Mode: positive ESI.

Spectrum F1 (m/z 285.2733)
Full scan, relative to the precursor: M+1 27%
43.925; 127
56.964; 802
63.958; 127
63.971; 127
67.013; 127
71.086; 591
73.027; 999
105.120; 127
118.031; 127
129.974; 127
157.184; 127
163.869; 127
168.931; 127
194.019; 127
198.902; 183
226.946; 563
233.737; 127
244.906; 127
Tentative composition C18H37O2+. This scan alone may not settle the call. Much of the strong signal is not assigned to this ion. RT 27.7 min. Collision energy 20.

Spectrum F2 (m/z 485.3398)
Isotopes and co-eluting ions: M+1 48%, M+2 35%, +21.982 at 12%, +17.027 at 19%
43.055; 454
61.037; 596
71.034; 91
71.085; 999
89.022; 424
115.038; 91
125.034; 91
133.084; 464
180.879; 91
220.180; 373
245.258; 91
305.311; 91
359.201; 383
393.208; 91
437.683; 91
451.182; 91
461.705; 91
Small ions: 89.022 C3H5O3+, 71.085 C5H11+, 43.055 C3H7+. RT 27.7 min. Collision energy 20.

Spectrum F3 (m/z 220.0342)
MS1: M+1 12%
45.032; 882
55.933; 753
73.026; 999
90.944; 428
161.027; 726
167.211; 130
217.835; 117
Reads as inorganic or metal-containing ion. This scan alone may not settle the call. RT 27.7 min. Collision energy 20.

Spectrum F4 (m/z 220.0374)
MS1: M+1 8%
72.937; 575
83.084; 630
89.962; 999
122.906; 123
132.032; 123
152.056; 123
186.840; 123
Reads as inorganic or metal-containing ion. RT 27.6 min. Collision energy 20.

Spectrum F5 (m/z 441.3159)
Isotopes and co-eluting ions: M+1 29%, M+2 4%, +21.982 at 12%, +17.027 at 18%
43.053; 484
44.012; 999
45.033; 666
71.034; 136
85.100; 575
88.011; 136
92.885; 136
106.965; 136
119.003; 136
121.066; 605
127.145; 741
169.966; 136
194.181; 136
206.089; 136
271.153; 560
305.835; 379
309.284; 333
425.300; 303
Small ions: 85.100 C6H13+, 45.033 C2H5O+, 43.053 C3H7+. RT 27.7 min. Collision energy 20.

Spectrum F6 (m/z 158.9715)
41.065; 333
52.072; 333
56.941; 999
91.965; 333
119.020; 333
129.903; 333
Reads as inorganic or metal-containing ion. This scan alone may not settle the call. RT 27.7 min. Collision energy 20.

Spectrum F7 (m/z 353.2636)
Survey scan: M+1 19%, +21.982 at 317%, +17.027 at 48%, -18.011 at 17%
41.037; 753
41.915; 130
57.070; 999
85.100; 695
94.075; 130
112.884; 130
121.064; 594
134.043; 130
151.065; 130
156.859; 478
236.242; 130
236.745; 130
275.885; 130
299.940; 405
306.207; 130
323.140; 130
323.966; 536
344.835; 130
Tentative composition C19H38NaO4+. Another ion of the same compound would help confirm this. RT 27.6 min. Collision energy 20.
Peak assignments: 41.037: C3H5+; 57.070: C4H9+; 85.100: C6H13+; 121.064: C8H9O+

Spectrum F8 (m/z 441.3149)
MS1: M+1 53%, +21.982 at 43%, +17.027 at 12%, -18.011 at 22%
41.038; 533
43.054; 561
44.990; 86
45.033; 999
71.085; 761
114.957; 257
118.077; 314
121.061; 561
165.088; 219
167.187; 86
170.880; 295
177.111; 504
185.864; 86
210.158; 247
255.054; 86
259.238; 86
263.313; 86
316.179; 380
Formula candidates: C25H46O4P+ 0.09. Small ions: 71.085 C5H11+, 45.033 C2H5O+, 43.054 C3H7+, 41.038 C3H5+. RT 27.7 min. Collision energy 20.

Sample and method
Organism: Homo sapiens
MS platform: Bruker TIMS tof MS
Material: urine
Extract: FASP filtrate
This injection: factor: Metabolite peak Area; chromatography: Reversed phase; Bruker Intensity Solo 1.8 C18-2 (2.1 × 100 mm 1.8 μm 90 Å); sample source: Urine
Study: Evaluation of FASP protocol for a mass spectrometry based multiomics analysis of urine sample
